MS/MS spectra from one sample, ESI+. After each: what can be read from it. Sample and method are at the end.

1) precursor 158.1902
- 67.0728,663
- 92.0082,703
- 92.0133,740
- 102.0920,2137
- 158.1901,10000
Best ion formula, uncertain: C10H24N+. Eluted at 49.3 min.

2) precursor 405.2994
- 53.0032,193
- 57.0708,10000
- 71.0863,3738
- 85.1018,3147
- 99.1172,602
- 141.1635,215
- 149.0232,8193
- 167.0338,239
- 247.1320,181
Likely formula C25H40O4 ([M+H]+, ion C25H41O4+). (p = 0.98). Eluted at 49.3 min.
Structure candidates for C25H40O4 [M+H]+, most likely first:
  1-O-heptyl 2-O-(8-methylnonyl) benzene-1,2-dicarboxylate, CCCCCCCOC(=O)c1ccccc1C(=O)OCCCCCCCC(C)C (0.20)
  CC(C)CCCCCCCOC(=O)c1ccccc1C(=O)OCCCCC(C)C (in silico) (0.10)
  CC(C)CCCCCCOC(=O)c1ccccc1C(=O)OCCCCCC(C)C (0.05)
  CCCCCCCCCCOC(=O)c1ccccc1C(=O)OC(C(C)C)C(C)C (0.04)
  something else (0.61)
Peak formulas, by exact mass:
  57.0708 C4H9+
  71.0863 C5H11+
  85.1018 C6H13+
  99.1172 C7H15+
  149.0232 C8H5O3+

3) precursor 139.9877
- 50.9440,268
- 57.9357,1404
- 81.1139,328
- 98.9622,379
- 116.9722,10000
Reads as inorganic or metal-containing ion. (p = 0.80). Eluted at 49.5 min.

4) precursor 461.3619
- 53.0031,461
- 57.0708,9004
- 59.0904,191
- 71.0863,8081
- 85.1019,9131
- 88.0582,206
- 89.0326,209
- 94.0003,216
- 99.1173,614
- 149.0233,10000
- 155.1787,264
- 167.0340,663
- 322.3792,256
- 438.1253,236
Tentatively CC(C)CCCCCCCCOC(=O)c1ccccc1C(=O)OCCCCCCCC(C)C or a related isomer (C29H48O4, [M+H]+). (p = 0.51). Eluted at 49.5 min.
Structure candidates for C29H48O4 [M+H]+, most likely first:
  CC(C)CCCCCCCCOC(=O)c1ccccc1C(=O)OCCCCCCCC(C)C (0.16)
  1-O-decyl 2-O-undecyl benzene-1,2-dicarboxylate, CCCCCCCCCCCOC(=O)c1ccccc1C(=O)OCCCCCCCCCC (0.08)
  CC(C)CCCCCCCCCCOC(=O)c1ccccc1C(=O)OCCCCCC(C)C (0.05)
  1-O-decyl 2-O-(9-methyldecyl) benzene-1,2-dicarboxylate, CCCCCCCCCCOC(=O)c1ccccc1C(=O)OCCCCCCCCC(C)C (0.04)
  2-O-(8-methylnonyl) 1-O-undecyl benzene-1,2-dicarboxylate, CCCCCCCCCCCOC(=O)c1ccccc1C(=O)OCCCCCCCC(C)C (0.03)
  something else (0.64)
Peak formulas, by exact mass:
  53.0031 C3HO+
  57.0708 C4H9+
  71.0863 C5H11+
  85.1019 C6H13+
  99.1173 C7H15+
  149.0233 C8H5O3+
  167.0340 C8H7O4+

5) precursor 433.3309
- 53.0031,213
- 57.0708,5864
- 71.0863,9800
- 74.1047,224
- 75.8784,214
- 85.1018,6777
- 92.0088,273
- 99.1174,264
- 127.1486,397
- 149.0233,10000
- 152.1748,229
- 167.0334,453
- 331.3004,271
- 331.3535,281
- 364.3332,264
Likely formula C27H44O4 ([M+H]+, ion C27H45O4+). Likely class: Benzene and substituted derivatives. (p = 0.92). Eluted at 49.5 min.
Structure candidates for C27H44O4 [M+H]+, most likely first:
  CC(C)CCCCCCCOC(=O)c1ccccc1C(=O)OCCCCCCC(C)C (0.14)
  2-O-decyl 1-O-nonyl benzene-1,2-dicarboxylate, CCCCCCCCCCOC(=O)c1ccccc1C(=O)OCCCCCCCCC (0.09)
  something else (0.77)
Peak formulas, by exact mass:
  57.0708 C4H9+
  71.0863 C5H11+
  85.1018 C6H13+
  149.0233 C8H5O3+

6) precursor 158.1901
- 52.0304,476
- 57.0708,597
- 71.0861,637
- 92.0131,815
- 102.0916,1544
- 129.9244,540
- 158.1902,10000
Composition C10H24N+; not identified further. Eluted at 49.9 min.

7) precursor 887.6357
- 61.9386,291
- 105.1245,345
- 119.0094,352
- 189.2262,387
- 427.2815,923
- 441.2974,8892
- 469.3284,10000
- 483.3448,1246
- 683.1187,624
Composition C54H88NaO8+; not identified further. Another ion of the same compound would help confirm this. Eluted at 49.9 min.

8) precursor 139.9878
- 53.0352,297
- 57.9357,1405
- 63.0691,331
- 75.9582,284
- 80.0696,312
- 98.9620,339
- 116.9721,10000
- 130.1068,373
Reads as inorganic or metal-containing ion. (p = 0.80). Eluted at 50.0 min.

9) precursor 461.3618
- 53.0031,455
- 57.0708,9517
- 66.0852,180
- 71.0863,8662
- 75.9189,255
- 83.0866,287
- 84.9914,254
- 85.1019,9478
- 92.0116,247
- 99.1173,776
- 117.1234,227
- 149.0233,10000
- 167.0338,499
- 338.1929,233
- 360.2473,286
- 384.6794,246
Tentatively CC(C)CCCCCCCCOC(=O)c1ccccc1C(=O)OCCCCCCCC(C)C or a related isomer (C29H48O4, [M+H]+). (p = 0.51). Eluted at 50.0 min.
Structure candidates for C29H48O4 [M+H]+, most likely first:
  CC(C)CCCCCCCCOC(=O)c1ccccc1C(=O)OCCCCCCCC(C)C (0.16)
  1-O-decyl 2-O-undecyl benzene-1,2-dicarboxylate, CCCCCCCCCCCOC(=O)c1ccccc1C(=O)OCCCCCCCCCC (0.08)
  CC(C)CCCCCCCCCCOC(=O)c1ccccc1C(=O)OCCCCCC(C)C (0.05)
  1-O-decyl 2-O-(9-methyldecyl) benzene-1,2-dicarboxylate, CCCCCCCCCCOC(=O)c1ccccc1C(=O)OCCCCCCCCC(C)C (0.04)
  2-O-(8-methylnonyl) 1-O-undecyl benzene-1,2-dicarboxylate, CCCCCCCCCCCOC(=O)c1ccccc1C(=O)OCCCCCCCC(C)C (0.03)
  something else (0.64)
Peak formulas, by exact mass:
  53.0031 C3HO+
  57.0708 C4H9+
  71.0863 C5H11+
  85.1019 C6H13+
  99.1173 C7H15+
  149.0233 C8H5O3+
  167.0338 C8H7O4+

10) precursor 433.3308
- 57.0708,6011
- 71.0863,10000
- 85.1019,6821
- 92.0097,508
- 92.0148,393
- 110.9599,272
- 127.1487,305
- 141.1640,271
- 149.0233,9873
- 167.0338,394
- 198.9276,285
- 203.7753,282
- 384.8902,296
Likely formula C27H44O4 ([M+H]+, ion C27H45O4+). (p = 0.92). Eluted at 50.1 min.
Structure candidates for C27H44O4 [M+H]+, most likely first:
  CC(C)CCCCCCCOC(=O)c1ccccc1C(=O)OCCCCCCC(C)C (0.14)
  2-O-decyl 1-O-nonyl benzene-1,2-dicarboxylate, CCCCCCCCCCOC(=O)c1ccccc1C(=O)OCCCCCCCCC (0.09)
  something else (0.77)
Peak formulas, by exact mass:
  57.0708 C4H9+
  71.0863 C5H11+
  85.1019 C6H13+
  149.0233 C8H5O3+

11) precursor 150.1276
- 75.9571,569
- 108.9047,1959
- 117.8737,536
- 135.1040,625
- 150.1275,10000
Best ion formula, uncertain: C10H16N+. Eluted at 50.3 min.

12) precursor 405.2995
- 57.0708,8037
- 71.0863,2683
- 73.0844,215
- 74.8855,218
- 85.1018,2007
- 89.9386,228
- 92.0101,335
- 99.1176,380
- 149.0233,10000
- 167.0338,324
Likely formula C25H40O4 ([M+H]+, ion C25H41O4+). (p = 0.98). Eluted at 50.4 min.
Structure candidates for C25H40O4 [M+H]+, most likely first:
  1-O-heptyl 2-O-(8-methylnonyl) benzene-1,2-dicarboxylate, CCCCCCCOC(=O)c1ccccc1C(=O)OCCCCCCCC(C)C (0.20)
  CC(C)CCCCCCCOC(=O)c1ccccc1C(=O)OCCCCC(C)C (in silico) (0.10)
  CC(C)CCCCCCOC(=O)c1ccccc1C(=O)OCCCCCC(C)C (0.05)
  CCCCCCCCCCOC(=O)c1ccccc1C(=O)OC(C(C)C)C(C)C (0.04)
  something else (0.61)
Peak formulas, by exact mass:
  57.0708 C4H9+
  71.0863 C5H11+
  85.1018 C6H13+
  149.0233 C8H5O3+

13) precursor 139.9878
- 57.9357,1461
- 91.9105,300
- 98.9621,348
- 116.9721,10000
Reads as inorganic or metal-containing ion. (p = 0.80). Eluted at 50.4 min.

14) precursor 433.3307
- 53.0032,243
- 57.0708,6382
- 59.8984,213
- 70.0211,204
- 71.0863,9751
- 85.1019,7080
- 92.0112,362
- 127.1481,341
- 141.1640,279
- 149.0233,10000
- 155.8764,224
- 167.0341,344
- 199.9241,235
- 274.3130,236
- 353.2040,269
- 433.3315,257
Likely formula C27H44O4 ([M+H]+, ion C27H45O4+). (p = 0.92). Eluted at 50.4 min.
Structure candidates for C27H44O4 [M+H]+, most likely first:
  CC(C)CCCCCCCOC(=O)c1ccccc1C(=O)OCCCCCCC(C)C (0.14)
  2-O-decyl 1-O-nonyl benzene-1,2-dicarboxylate, CCCCCCCCCCOC(=O)c1ccccc1C(=O)OCCCCCCCCC (0.09)
  something else (0.77)
Peak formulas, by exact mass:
  57.0708 C4H9+
  71.0863 C5H11+
  85.1019 C6H13+
  149.0233 C8H5O3+
  433.3315 precursor

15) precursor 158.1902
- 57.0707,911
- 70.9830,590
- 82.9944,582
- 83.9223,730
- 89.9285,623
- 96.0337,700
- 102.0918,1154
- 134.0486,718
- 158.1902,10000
Best ion formula, uncertain: C10H24N+. Eluted at 50.5 min.

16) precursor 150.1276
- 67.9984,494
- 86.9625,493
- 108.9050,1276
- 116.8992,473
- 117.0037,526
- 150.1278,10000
Best ion formula, uncertain: C10H16N+. Eluted at 50.6 min.

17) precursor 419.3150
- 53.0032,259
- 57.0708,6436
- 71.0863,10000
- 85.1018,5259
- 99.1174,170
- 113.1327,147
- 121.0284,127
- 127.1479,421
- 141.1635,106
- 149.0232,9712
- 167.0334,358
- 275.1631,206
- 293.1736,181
Small ions: 85.1018 C6H13+, 71.0863 C5H11+. Eluted at 50.9 min.

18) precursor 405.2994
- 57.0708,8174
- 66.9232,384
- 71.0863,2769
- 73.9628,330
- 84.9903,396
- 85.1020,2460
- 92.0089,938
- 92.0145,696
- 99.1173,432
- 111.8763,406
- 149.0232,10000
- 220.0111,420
Likely formula C25H40O4 ([M+H]+, ion C25H41O4+). (p = 0.97). Eluted at 50.9 min.
Structure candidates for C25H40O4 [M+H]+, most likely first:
  1-O-heptyl 2-O-(8-methylnonyl) benzene-1,2-dicarboxylate, CCCCCCCOC(=O)c1ccccc1C(=O)OCCCCCCCC(C)C (0.20)
  CC(C)CCCCCCCOC(=O)c1ccccc1C(=O)OCCCCC(C)C (in silico) (0.10)
  CC(C)CCCCCCOC(=O)c1ccccc1C(=O)OCCCCCC(C)C (0.05)
  CCCCCCCCCCOC(=O)c1ccccc1C(=O)OC(C(C)C)C(C)C (0.04)
  something else (0.61)
Peak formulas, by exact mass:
  57.0708 C4H9+
  71.0863 C5H11+
  85.1020 C6H13+
  99.1173 C7H15+
  149.0232 C8H5O3+

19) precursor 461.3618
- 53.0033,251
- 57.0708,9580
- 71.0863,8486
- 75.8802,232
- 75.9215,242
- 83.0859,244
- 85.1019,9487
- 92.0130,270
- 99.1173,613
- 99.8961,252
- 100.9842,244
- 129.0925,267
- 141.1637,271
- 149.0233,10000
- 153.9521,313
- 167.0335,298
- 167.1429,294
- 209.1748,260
Tentatively CC(C)CCCCCCCCOC(=O)c1ccccc1C(=O)OCCCCCCCC(C)C or a related isomer (C29H48O4, [M+H]+). Likely class: Benzene and substituted derivatives. (p = 0.51). Eluted at 50.9 min.
Structure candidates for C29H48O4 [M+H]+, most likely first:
  CC(C)CCCCCCCCOC(=O)c1ccccc1C(=O)OCCCCCCCC(C)C (0.16)
  1-O-decyl 2-O-undecyl benzene-1,2-dicarboxylate, CCCCCCCCCCCOC(=O)c1ccccc1C(=O)OCCCCCCCCCC (0.08)
  CC(C)CCCCCCCCCCOC(=O)c1ccccc1C(=O)OCCCCCC(C)C (0.05)
  1-O-decyl 2-O-(9-methyldecyl) benzene-1,2-dicarboxylate, CCCCCCCCCCOC(=O)c1ccccc1C(=O)OCCCCCCCCC(C)C (0.04)
  2-O-(8-methylnonyl) 1-O-undecyl benzene-1,2-dicarboxylate, CCCCCCCCCCCOC(=O)c1ccccc1C(=O)OCCCCCCCC(C)C (0.03)
  something else (0.64)
Peak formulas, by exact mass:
  57.0708 C4H9+
  71.0863 C5H11+
  85.1019 C6H13+
  99.1173 C7H15+
  149.0233 C8H5O3+

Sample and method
MS platform: Q Exactive
Method: iterative inclusion list acquisition
Material: sewage sludge
Title: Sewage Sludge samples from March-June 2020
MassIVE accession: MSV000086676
